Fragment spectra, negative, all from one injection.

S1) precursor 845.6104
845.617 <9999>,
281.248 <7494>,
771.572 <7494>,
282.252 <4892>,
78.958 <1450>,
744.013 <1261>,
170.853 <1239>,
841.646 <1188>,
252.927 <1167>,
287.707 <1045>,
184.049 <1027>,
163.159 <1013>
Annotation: Composition C46H87NO10P-; not identified further. The selected precursor is its M+1 isotope peak. RT 14.0 min.

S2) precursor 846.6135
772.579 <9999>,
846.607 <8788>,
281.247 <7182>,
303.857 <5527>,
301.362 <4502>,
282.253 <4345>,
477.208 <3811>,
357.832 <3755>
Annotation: Best ion formula, uncertain: C46H87NO10P-. The selected precursor is its M+2 isotope peak. RT 14.0 min.

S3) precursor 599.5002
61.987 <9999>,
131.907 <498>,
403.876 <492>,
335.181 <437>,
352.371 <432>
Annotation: Likely inorganic or metal-containing ion. Confidence 0.65. RT 14.0 min.

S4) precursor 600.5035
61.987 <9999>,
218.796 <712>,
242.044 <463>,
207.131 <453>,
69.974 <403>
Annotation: Likely inorganic or metal-containing ion. Confidence 0.65. RT 14.0 min.

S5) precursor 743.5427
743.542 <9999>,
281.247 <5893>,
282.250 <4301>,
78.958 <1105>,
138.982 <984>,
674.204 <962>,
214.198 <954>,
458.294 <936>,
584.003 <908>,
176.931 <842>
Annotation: Best ion formula, uncertain: C41H77NO8P-. The selected precursor is its M+1 isotope peak. RT 14.2 min.

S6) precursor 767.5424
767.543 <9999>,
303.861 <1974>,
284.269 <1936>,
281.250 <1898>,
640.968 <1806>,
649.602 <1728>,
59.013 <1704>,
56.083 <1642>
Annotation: Composition C43H77NO8P-; not identified further. The selected precursor is its M+1 isotope peak. RT 14.2 min.

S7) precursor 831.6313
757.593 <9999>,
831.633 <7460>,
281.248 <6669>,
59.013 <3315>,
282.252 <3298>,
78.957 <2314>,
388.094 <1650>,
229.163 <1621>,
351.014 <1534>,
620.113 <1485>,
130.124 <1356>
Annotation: Composition C46H89NO9P-; not identified further. The selected precursor is its M+1 isotope peak. RT 14.4 min.

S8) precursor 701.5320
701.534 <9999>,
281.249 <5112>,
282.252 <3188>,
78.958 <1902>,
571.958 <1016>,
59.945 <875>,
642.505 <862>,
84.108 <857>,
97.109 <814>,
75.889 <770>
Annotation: Best ion formula, uncertain: C39H75NO7P-. The selected precursor is its M+1 isotope peak. RT 14.5 min.

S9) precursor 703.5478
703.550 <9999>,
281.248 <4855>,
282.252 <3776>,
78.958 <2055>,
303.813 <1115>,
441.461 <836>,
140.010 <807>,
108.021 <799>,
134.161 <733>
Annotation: Best ion formula, uncertain: C39H77NO7P-. The selected precursor is its M+1 isotope peak. RT 14.6 min.

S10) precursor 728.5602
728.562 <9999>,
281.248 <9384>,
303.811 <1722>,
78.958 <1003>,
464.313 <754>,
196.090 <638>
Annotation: Composition C41H79NO7P-; not identified further. RT 14.6 min.

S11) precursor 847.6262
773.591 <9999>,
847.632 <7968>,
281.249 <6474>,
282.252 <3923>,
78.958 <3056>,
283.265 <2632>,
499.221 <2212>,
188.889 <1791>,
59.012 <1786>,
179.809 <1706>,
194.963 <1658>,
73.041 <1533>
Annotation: Composition C46H89NO10P-; not identified further. The selected precursor is its M+1 isotope peak. RT 14.7 min.

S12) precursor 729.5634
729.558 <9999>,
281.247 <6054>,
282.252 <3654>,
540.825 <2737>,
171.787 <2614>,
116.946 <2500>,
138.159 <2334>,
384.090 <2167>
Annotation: Composition C41H79NO7P-; not identified further. The selected precursor is its M+1 isotope peak. RT 14.7 min.

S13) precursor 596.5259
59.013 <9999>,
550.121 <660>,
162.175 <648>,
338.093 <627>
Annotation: Best ion formula, uncertain: C36H70NO5-. RT 14.9 min.

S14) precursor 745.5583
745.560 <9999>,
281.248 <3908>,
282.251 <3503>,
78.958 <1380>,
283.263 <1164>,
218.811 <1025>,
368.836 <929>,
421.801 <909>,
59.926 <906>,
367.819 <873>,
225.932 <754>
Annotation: Composition C41H79NO8P-; not identified further. The selected precursor is its M+1 isotope peak. RT 14.9 min.

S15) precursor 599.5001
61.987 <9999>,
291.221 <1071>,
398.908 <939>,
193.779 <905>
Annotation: Likely inorganic or metal-containing ion. Confidence 0.65. RT 14.9 min.

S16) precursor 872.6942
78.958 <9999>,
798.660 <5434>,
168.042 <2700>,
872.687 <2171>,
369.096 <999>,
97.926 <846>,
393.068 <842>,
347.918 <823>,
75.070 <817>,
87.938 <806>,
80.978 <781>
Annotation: Composition C49H96N2O8P-; not identified further. The selected precursor is its M+1 isotope peak. RT 15.3 min.

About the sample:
Organism: Mus musculus
MS platform: Thermo Q Exactive HF hybrid Orbitrap
Treatment: DON (6-diazo-5-oxo-L-norleucine)
Material: Cultured cells
Sample metadata: chromatography: HILIC; WatersTM CSH-C18 (2.1 x100 mm, 1.7 μm)
Study: Targeting Pancreatic Cancer Metabolic Dependencies through Glutamine Antagonism (Lipidomics mus musculus)
Accession: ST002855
